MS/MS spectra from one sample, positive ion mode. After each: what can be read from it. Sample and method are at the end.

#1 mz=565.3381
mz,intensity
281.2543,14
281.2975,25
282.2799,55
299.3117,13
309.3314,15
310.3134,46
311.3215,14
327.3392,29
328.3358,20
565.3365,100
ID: No confident formula. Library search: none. Elutes at 511 s.

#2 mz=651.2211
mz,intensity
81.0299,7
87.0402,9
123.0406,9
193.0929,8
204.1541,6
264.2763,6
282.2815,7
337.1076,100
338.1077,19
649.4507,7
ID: Tentative composition C36H36NaO10+. This scan alone may not settle the call. Elutes at 512 s.

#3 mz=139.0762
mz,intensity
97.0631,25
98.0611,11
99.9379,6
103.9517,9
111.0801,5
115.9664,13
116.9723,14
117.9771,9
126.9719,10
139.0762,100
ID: Likely formula C8H10O2 ([M+H]+, ion C8H11O2+). Elutes at 512 s.

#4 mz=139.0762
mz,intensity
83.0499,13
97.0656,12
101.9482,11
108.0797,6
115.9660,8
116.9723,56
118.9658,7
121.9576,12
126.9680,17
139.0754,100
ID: Likely formula C8H10O2 ([M+H]+, ion C8H11O2+). Elutes at 513 s.

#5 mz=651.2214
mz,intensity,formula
95.0835,6,
137.1082,10,
166.1227,9,
299.1893,7,
337.1087,100,C20H17O5+
338.1095,28,
392.2614,6,
648.4332,19,
649.4175,8,
649.4457,11,
ID: Tentative composition C36H36NaO10+. This scan alone may not settle the call. Elutes at 516 s.

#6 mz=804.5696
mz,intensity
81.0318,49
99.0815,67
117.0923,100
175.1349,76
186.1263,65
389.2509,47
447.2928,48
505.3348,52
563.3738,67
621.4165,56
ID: Small ions: 117.0923 C6H13O2+, 99.0815 C6H11O+. No confident formula. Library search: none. Elutes at 517 s.

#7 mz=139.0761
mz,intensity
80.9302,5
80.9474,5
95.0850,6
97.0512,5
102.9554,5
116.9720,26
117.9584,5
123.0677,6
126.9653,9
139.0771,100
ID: Tentative composition C8H11O2+. Elutes at 519 s.

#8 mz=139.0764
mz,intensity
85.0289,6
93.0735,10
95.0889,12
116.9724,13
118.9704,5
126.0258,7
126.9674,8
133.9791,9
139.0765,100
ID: Ion formula C8H11O2+; adduct and structure open. This scan alone may not settle the call. Elutes at 520 s.

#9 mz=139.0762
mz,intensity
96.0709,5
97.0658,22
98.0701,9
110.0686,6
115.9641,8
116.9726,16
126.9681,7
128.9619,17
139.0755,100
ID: Likely formula C8H10O2 ([M+H]+, ion C8H11O2+). Elutes at 522 s.

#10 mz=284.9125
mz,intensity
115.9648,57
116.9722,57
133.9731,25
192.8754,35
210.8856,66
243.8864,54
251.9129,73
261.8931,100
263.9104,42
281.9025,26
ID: Reads as inorganic or metal-containing ion. This scan alone may not settle the call. Elutes at 523 s.

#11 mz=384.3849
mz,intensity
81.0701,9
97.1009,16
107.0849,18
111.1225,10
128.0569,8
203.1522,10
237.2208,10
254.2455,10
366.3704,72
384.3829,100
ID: Tentative composition C24H50NO2+. Elutes at 525 s.

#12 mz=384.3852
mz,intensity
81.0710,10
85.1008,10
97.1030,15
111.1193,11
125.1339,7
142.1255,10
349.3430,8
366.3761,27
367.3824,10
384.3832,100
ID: Ion formula C24H50NO2+; adduct and structure open. Elutes at 528 s.

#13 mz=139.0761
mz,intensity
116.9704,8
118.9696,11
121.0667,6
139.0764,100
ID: Tentative composition C8H11O2+. Elutes at 529 s.

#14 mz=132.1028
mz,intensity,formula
83.9977,9,
86.0961,100,C5H12N+ (CH2O2 lost)
87.0597,7,
88.0051,8,
98.0097,14,
107.0125,12,
117.9582,7,
123.9643,6,
124.9616,15,
132.1025,30,C6H14NO2+ precursor
ID: Likely formula C6H13NO2 ([M+H]+, ion C6H14NO2+). Likely class: Carboxylic acids and derivatives. This scan alone may not settle the call. Elutes at 531 s.
Possible structures for C6H13NO2 [M+H]+ (probability): Leucine, CC(C)CC(N)C(=O)O (47%); Isoleucine, CCC(C)C(N)C(=O)O (6%); something else (47%)

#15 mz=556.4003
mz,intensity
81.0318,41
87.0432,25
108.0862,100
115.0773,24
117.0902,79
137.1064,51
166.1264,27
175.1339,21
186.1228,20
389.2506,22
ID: No confident formula. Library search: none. Elutes at 532 s.

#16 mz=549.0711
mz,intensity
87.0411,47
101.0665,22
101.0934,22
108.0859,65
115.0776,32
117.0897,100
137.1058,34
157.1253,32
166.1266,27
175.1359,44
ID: No confident formula. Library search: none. Elutes at 533 s.

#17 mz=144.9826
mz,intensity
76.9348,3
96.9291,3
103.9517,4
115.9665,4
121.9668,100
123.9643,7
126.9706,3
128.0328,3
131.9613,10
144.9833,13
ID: Reads as inorganic or metal-containing ion. Elutes at 534 s.

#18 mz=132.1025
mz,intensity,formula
83.0486,9,C5H7O+ (CH7NO lost)
86.0963,100,C5H12N+ (CH2O2 lost)
87.9672,3,
97.0075,7,
98.0017,13,
106.0166,11,
109.0199,6,
115.9645,13,
117.9599,4,
132.1062,8,
ID: [M+H]+ of C6H13NO2; a weak lead is Leucine, CC(C)CC(N)C(=O)O or something close to it. Likely class: Carboxylic acids and derivatives. Elutes at 534 s.
Possible structures for C6H13NO2 [M+H]+ (probability): Leucine, CC(C)CC(N)C(=O)O (51%); Isoleucine, CCC(C)C(N)C(=O)O (7%); something else (42%)

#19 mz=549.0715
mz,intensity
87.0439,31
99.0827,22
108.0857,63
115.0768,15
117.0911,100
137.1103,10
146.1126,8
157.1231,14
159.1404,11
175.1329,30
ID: Small ions: 115.0768 C6H11O2+, 87.0439 C4H7O2+. No confident formula. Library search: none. Elutes at 534 s.

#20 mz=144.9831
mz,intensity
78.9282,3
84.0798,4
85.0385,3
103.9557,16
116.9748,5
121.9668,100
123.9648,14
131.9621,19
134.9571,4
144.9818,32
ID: Reads as inorganic or metal-containing ion. Elutes at 535 s.

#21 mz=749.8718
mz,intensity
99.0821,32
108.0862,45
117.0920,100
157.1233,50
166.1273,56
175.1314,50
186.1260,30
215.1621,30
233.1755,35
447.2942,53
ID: Small ions: 157.1233 C9H17O2+, 117.0920 C6H13O2+. No confident formula. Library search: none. Elutes at 535 s.

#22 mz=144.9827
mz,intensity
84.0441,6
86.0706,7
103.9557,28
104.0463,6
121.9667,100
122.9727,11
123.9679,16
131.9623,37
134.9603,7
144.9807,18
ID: Reads as inorganic or metal-containing ion. Elutes at 536 s.

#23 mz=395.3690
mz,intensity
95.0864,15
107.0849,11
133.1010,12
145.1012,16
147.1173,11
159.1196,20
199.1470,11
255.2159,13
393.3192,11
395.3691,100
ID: Tentative composition C29H47+. This scan alone may not settle the call. Elutes at 537 s.

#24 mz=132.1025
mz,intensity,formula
79.9975,7,
86.0974,100,C5H12N+ (CH2O2 lost)
97.0112,9,
98.0064,11,
106.0014,7,
106.0179,11,
109.0199,7,
115.9650,28,
116.9745,7,
132.1036,42,C6H14NO2+ precursor
ID: Likely formula C6H13NO2 ([M+H]+, ion C6H14NO2+). Likely class: Carboxylic acids and derivatives. This scan alone may not settle the call. Elutes at 537 s.
Possible structures for C6H13NO2 [M+H]+ (probability): Leucine, CC(C)CC(N)C(=O)O (20%); Isoleucine, CCC(C)C(N)C(=O)O (5%); something else (75%)

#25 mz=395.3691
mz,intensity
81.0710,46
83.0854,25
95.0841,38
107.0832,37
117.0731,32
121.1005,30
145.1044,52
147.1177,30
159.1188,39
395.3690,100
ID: Tentative composition C29H47+. Elutes at 539 s.

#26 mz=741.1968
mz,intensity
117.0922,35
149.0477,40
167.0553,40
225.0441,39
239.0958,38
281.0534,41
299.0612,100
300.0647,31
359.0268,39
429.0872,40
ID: Small ions: 117.0922 C6H13O2+. No confident formula. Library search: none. Elutes at 540 s.

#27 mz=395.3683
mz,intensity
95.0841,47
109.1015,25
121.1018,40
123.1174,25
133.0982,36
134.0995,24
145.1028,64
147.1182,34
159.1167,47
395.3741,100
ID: Small ions: 147.1182 C11H15+, 145.1028 C11H13+, 123.1174 C9H15+, 121.1018 C9H13+, 109.1015 C8H13+. No confident formula. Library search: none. Elutes at 540 s.

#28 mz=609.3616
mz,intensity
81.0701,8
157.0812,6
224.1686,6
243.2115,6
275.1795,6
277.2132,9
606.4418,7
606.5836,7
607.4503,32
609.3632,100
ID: Small ions: 81.0701 C6H9+. No confident formula. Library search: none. Elutes at 540 s.

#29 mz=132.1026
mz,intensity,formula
86.0957,100,C5H12N+ (CH2O2 lost)
87.1011,5,
89.0040,7,
106.0722,4,
115.9668,22,
116.9765,4,
120.0242,6,
121.9690,3,
128.9617,3,
132.1000,31,
ID: Likely formula C6H13NO2 ([M+H]+, ion C6H14NO2+). Likely class: Carboxylic acids and derivatives. This scan alone may not settle the call. Elutes at 541 s.
Possible structures for C6H13NO2 [M+H]+ (probability): Leucine, CC(C)CC(N)C(=O)O (48%); Isoleucine, CCC(C)C(N)C(=O)O (6%); something else (46%)

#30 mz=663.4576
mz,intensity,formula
108.0879,26,
327.0810,47,
383.1403,51,C22H24O4P+
439.2070,77,C26H32O4P+
495.2656,55,C30H40O4P+
496.2734,22,C30H41O4P+•
551.3322,42,C34H48O4P+
607.3928,100,C38H56O4P+ (C4H8 lost)
608.3873,20,
663.4551,88,C42H64O4P+ precursor
ID: [M+H]+ of C42H63O4P; best candidate, uncertain: Tris(2,4-di-tert-butylphenyl)phosphate, CC(C)(C)c1ccc(OP(=O)(Oc2ccc(C(C)(C)C)cc2C(C)(C)C)Oc2ccc(C(C)(C)C)cc2C(C)(C)C)c(C(C)(C)C)c1. Elutes at 541 s.
Possible structures for C42H63O4P [M+H]+ (probability): Tris(2,4-di-tert-butylphenyl)phosphate, CC(C)(C)c1ccc(OP(=O)(Oc2ccc(C(C)(C)C)cc2C(C)(C)C)Oc2ccc(C(C)(C)C)cc2C(C)(C)C)c(C(C)(C)C)c1 (52%); tris(3,4-ditert-butylphenyl) phosphate, CC(C)(C)c1ccc(OP(=O)(Oc2ccc(C(C)(C)C)c(C(C)(C)C)c2)Oc2ccc(C(C)(C)C)c(C(C)(C)C)c2)cc1C(C)(C)C (4%); something else (44%)

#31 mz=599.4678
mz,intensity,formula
81.0689,9,
95.0890,4,
99.0798,4,C6H11O+
186.1275,4,
228.9020,4,
317.1767,9,C19H25O4+
411.3018,5,
411.3625,100,C29H47O+
412.3666,27,
597.4763,3,
ID: Tentative composition C38H63O5+. This scan alone may not settle the call. Elutes at 541 s.

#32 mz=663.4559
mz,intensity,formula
327.0820,70,
383.1445,64,C22H24O4P+
439.2069,100,C26H32O4P+
440.2101,25,
495.2661,62,C30H40O4P+
496.2759,21,C30H41O4P+•
551.3386,34,
607.3884,60,
608.3881,20,
663.4589,77,C42H64O4P+ precursor
ID: [M+H]+ of C42H63O4P, probably Tris(2,4-di-tert-butylphenyl)phosphate, CC(C)(C)c1ccc(OP(=O)(Oc2ccc(C(C)(C)C)cc2C(C)(C)C)Oc2ccc(C(C)(C)C)cc2C(C)(C)C)c(C(C)(C)C)c1. Likely class: Organic phosphoric acids and derivatives. Elutes at 543 s.
Possible structures for C42H63O4P [M+H]+ (probability): Tris(2,4-di-tert-butylphenyl)phosphate, CC(C)(C)c1ccc(OP(=O)(Oc2ccc(C(C)(C)C)cc2C(C)(C)C)Oc2ccc(C(C)(C)C)cc2C(C)(C)C)c(C(C)(C)C)c1 (78%); something else (22%)

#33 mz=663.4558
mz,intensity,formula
327.0801,71,
328.0860,31,
383.1401,47,C22H24O4P+
439.2035,73,C26H32O4P+
440.2125,29,C26H33O4P+•
495.2661,83,C30H40O4P+
496.2762,23,C30H41O4P+•
607.3956,100,C38H56O4P+ (C4H8 lost)
608.3938,40,
663.4519,46,C42H64O4P+ precursor
ID: [M+H]+ of C42H63O4P, probably Tris(2,4-di-tert-butylphenyl)phosphate, CC(C)(C)c1ccc(OP(=O)(Oc2ccc(C(C)(C)C)cc2C(C)(C)C)Oc2ccc(C(C)(C)C)cc2C(C)(C)C)c(C(C)(C)C)c1. Likely class: Organic phosphoric acids and derivatives. Elutes at 544 s.
Possible structures for C42H63O4P [M+H]+ (probability): Tris(2,4-di-tert-butylphenyl)phosphate, CC(C)(C)c1ccc(OP(=O)(Oc2ccc(C(C)(C)C)cc2C(C)(C)C)Oc2ccc(C(C)(C)C)cc2C(C)(C)C)c(C(C)(C)C)c1 (80%); something else (20%)

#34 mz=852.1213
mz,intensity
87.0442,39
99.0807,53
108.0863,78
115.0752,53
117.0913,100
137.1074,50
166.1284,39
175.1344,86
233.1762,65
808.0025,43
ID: Small ions: 137.1074 C8H13N2+, 87.0442 C4H7O2+. No confident formula. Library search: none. Elutes at 546 s.

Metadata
Source: Homo sapiens
Instrument: maXis
Preparation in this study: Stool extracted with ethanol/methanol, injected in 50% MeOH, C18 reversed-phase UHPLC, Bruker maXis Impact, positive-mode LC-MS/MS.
Extract: ethanol extraction
Material: stool
Clinical group: rotavirus vaccine non-responder
Recent antibiotic use: <1 month
Data set: CMI - UVA Fecal Metabolomics 10.11.2018
Keywords: CMI, GNPS, Fecal, Metabolomics
MassIVE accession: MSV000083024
